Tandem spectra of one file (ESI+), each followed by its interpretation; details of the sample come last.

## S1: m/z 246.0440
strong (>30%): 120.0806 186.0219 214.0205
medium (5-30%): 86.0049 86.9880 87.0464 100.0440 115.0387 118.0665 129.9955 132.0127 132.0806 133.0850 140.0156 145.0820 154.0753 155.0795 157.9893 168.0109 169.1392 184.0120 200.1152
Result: Ion C9H12NO5S+, likely [M+H]+ of C9H11NO5S; structure open. Observed at 2.9 min.
Annotated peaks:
  m/z 115.0387 C5H7O3+
  m/z 120.0806 C8H10N+
  m/z 129.9955 C4H4NO2S+
  m/z 132.0806 C9H10N+
  m/z 140.0156 C6H6NOS+
  m/z 168.0109 C7H6NO2S+ (loss of C2H6O3)
  m/z 186.0219 C7H8NO3S+ (loss of C2H4O2)

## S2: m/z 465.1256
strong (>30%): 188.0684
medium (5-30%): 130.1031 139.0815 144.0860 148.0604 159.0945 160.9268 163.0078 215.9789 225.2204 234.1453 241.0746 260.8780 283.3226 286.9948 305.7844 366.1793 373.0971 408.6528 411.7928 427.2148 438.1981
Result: Unknown. Observed at 2.1 min.

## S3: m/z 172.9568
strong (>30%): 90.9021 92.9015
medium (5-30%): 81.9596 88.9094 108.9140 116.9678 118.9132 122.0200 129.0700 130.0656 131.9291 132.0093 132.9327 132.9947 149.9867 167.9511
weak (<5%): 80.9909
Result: Reads as inorganic or metal-containing ion. Observed at 4.2 min.

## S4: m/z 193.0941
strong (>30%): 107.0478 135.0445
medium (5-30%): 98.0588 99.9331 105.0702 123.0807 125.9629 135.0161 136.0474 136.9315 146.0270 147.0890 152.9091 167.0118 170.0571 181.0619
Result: Tentative composition C8H14N2NaO2+. This ion alone may not settle the call. Some main peaks are unassigned, so the spectrum may be mixed. Observed at 2.1 min.

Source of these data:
Source given for the study: multiple bacteria species
Mass spectrometer: maXis
Material: bacterial culture
Medium: fecal culture medium with bile salts
Strain: Bacteroides sp. 9_1_42FAA
Method: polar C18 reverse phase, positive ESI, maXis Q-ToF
Time: 72 h anaerobic incubation
Extract: methanol
Dataset: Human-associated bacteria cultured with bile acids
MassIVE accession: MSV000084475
